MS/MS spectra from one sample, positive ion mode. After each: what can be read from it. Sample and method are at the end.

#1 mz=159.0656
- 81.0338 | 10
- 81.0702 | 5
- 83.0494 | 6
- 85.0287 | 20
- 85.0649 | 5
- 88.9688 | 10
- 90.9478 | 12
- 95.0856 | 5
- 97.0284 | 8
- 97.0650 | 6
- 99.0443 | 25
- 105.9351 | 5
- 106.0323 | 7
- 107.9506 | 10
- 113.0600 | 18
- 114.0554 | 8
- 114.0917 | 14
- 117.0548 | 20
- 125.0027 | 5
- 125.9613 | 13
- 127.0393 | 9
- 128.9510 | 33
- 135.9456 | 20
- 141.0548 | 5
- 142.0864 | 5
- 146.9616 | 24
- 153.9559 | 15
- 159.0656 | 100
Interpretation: Low-mass fragments fit 117.0548 C5H9O3+, 113.0600 C6H9O2+, 99.0443 C5H7O2+, 85.0287 C4H5O2+, 81.0338 C5H5O+. Formula: undetermined. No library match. Elutes at 1.2 min.

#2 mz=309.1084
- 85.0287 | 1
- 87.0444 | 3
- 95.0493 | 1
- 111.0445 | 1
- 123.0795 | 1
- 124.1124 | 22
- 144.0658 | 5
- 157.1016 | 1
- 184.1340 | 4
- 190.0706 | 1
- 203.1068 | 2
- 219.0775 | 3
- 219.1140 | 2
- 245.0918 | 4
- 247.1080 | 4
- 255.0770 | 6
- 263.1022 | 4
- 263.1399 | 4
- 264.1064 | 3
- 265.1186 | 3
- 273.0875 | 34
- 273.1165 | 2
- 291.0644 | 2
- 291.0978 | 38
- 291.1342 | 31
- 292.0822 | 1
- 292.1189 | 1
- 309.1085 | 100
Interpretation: Low-mass fragments fit 144.0658 C6H10NO3+, 124.1124 C8H14N+, 87.0444 C4H7O2+. Formula: undetermined. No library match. Elutes at 1.2 min.

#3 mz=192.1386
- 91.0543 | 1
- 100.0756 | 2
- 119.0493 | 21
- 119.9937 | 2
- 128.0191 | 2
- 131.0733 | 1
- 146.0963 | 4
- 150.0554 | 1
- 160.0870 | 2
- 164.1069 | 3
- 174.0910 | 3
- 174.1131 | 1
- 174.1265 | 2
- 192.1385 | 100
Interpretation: Low-mass fragments fit 164.1069 C10H14NO+, 146.0963 C10H12N+, 100.0756 C5H10NO+, 91.0543 C7H7+. Formula: undetermined. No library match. Elutes at 1.2 min.

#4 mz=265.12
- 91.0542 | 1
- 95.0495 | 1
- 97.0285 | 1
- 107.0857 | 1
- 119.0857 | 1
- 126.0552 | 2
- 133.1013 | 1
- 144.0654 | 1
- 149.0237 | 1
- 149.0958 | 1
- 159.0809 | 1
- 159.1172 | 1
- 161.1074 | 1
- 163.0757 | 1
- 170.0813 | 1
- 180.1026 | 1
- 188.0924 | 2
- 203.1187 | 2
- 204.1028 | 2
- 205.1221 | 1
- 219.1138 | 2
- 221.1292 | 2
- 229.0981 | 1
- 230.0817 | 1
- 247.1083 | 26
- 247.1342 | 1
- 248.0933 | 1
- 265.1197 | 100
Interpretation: Low-mass fragments fit 170.0813 C8H12NO3+, 126.0552 C6H8NO2+. Formula: undetermined. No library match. Elutes at 1.3 min.

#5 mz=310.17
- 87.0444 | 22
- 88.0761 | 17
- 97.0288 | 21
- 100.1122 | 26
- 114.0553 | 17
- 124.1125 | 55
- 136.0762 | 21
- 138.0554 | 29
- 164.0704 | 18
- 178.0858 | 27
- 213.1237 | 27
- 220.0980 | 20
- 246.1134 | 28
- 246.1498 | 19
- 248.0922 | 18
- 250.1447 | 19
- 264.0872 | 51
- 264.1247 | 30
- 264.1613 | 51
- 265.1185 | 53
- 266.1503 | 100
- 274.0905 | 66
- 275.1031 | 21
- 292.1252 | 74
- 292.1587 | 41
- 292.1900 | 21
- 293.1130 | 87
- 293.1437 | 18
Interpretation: Low-mass fragments fit 136.0762 C8H10NO+, 124.1125 C8H14N+, 100.1122 C6H14N+, 97.0288 C5H5O2+, 87.0444 C4H7O2+. Formula: undetermined. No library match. Elutes at 1.3 min.

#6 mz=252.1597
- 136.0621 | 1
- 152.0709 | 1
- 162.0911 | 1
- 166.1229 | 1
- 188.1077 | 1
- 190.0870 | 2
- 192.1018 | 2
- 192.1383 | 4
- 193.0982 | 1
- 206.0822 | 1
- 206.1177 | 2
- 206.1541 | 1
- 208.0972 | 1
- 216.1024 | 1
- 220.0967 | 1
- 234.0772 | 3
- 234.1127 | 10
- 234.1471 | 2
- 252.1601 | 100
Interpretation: Low-mass fragments fit 166.1229 C10H16NO+, 152.0709 C8H10NO2+. Formula: undetermined. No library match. Elutes at 1.3 min.

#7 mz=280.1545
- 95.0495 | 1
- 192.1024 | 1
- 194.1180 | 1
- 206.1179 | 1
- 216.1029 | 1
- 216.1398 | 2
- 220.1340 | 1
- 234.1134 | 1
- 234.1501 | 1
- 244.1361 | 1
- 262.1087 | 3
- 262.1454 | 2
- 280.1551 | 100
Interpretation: Low-mass fragments fit 95.0495 C6H7O+. Formula: undetermined. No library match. Elutes at 1.3 min.

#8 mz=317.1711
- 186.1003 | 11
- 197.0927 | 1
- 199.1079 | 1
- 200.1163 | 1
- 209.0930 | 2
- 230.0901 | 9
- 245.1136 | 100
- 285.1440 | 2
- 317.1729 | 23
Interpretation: Formula: undetermined. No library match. Elutes at 1.3 min.

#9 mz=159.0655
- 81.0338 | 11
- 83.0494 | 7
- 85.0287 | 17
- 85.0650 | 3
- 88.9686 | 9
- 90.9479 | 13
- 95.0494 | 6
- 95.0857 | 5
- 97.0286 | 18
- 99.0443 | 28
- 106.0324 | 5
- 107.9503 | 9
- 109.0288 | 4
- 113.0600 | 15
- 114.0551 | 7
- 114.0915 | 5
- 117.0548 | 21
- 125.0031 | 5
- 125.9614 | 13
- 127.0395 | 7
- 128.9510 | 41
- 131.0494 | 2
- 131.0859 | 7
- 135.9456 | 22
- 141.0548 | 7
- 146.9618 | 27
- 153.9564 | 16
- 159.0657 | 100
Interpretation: Low-mass fragments fit 117.0548 C5H9O3+, 113.0600 C6H9O2+, 99.0443 C5H7O2+, 97.0286 C5H5O2+, 85.0287 C4H5O2+. Formula: undetermined. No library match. Elutes at 1.3 min.

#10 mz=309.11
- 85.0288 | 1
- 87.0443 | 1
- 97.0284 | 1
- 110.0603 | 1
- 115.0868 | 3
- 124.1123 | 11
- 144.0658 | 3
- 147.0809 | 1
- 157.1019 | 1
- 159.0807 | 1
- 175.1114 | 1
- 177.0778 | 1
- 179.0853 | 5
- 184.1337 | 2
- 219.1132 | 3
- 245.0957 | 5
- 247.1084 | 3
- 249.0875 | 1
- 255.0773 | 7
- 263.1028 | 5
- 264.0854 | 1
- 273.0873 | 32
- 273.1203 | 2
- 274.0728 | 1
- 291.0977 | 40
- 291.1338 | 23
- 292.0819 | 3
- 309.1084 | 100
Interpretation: Low-mass fragments fit 144.0658 C6H10NO3+, 124.1123 C8H14N+, 115.0868 C5H11N2O+. Formula: undetermined. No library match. Elutes at 1.3 min.

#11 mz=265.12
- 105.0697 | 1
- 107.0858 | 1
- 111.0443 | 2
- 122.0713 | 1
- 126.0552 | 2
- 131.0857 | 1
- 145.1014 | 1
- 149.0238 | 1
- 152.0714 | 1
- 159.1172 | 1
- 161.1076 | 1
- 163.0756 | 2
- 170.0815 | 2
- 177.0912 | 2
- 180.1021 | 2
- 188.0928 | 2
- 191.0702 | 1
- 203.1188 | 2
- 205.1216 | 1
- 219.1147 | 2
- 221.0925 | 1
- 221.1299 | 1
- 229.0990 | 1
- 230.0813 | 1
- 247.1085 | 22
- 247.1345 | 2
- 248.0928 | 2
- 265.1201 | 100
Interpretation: Low-mass fragments fit 170.0815 C8H12NO3+, 126.0552 C6H8NO2+, 111.0443 C6H7O2+. Formula: undetermined. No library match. Elutes at 1.4 min.

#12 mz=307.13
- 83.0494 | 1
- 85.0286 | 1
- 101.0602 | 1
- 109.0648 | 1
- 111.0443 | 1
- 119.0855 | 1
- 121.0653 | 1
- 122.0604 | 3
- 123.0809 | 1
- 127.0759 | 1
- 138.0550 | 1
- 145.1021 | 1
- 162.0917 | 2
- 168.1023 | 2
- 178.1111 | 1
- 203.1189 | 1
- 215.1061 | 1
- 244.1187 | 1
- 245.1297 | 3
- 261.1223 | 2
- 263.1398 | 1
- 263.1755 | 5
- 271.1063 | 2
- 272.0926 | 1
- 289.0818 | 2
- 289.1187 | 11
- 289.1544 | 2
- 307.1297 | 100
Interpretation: Low-mass fragments fit 168.1023 C9H14NO2+, 138.0550 C7H8NO2+, 122.0604 C7H8NO+, 119.0855 C9H11+, 83.0494 C5H7O+. Formula: undetermined. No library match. Elutes at 1.4 min.

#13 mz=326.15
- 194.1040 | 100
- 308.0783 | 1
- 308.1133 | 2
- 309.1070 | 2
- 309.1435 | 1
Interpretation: Formula: undetermined. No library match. Elutes at 1.4 min.

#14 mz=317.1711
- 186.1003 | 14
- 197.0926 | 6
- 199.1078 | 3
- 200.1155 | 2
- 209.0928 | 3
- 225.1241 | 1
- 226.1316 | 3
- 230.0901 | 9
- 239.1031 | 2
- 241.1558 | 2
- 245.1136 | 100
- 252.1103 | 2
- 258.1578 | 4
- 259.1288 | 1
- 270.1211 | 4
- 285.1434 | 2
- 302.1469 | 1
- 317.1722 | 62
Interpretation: Formula: undetermined. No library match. Elutes at 1.4 min.

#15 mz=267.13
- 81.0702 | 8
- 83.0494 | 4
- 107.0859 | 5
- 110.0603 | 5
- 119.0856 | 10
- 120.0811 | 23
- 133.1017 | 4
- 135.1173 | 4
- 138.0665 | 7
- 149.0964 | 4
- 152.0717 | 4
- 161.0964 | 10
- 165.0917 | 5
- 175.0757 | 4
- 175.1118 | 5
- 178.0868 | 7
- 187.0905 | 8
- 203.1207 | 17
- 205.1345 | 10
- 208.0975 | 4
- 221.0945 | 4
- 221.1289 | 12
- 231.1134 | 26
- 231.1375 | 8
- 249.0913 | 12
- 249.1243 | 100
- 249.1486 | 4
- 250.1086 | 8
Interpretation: Low-mass fragments fit 81.0702 C6H9+. Formula: undetermined. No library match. Elutes at 1.4 min.

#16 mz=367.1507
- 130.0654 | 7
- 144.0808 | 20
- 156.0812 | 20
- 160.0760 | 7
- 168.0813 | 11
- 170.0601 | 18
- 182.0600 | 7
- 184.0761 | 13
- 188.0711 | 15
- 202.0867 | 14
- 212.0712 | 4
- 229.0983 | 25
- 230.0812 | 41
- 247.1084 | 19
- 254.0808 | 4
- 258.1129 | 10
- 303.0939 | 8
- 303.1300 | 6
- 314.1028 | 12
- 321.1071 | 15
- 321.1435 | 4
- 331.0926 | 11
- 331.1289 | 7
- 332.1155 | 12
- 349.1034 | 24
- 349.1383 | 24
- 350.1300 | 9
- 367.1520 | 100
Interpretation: Low-mass fragments fit 168.0813 C12H10N+, 156.0812 C11H10N+, 144.0808 C10H10N+, 130.0654 C9H8N+. Formula: undetermined. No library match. Elutes at 1.4 min.

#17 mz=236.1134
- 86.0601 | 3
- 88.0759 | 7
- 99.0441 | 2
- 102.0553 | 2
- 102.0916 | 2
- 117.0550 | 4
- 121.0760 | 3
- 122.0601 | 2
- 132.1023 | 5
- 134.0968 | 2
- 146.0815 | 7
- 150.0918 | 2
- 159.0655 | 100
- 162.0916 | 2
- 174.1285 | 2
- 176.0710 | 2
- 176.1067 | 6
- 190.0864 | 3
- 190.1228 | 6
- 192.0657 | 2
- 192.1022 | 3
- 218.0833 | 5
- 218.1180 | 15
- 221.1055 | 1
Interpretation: Low-mass fragments fit 159.0655 C7H11O4+, 146.0815 C6H12NO3+, 88.0759 C4H10NO+. Formula: undetermined. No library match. Elutes at 1.5 min.

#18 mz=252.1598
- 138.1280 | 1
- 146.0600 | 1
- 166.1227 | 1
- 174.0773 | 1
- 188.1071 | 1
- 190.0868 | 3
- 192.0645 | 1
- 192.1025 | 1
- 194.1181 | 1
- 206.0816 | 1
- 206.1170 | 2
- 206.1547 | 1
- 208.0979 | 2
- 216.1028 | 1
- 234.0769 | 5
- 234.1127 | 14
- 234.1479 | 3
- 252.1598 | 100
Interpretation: Low-mass fragments fit 166.1227 C10H16NO+, 138.1280 C9H16N+. Formula: undetermined. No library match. Elutes at 1.5 min.

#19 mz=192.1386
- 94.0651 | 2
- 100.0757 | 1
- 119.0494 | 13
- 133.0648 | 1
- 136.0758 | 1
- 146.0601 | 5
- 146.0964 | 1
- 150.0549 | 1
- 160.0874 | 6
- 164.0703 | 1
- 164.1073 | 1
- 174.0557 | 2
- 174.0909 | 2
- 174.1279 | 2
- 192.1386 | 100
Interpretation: Low-mass fragments fit 174.1279 C12H16N+, 164.1073 C10H14NO+, 146.0964 C10H12N+, 133.0648 C9H9O+, 94.0651 C6H8N+. Formula: undetermined. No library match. Elutes at 1.5 min.

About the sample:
Source given for the study: environmental samples
Mass spectrometer: Q Exactive
Setting: coral reef, Moorea
Extract: solid-phase extraction (PPL)
Material: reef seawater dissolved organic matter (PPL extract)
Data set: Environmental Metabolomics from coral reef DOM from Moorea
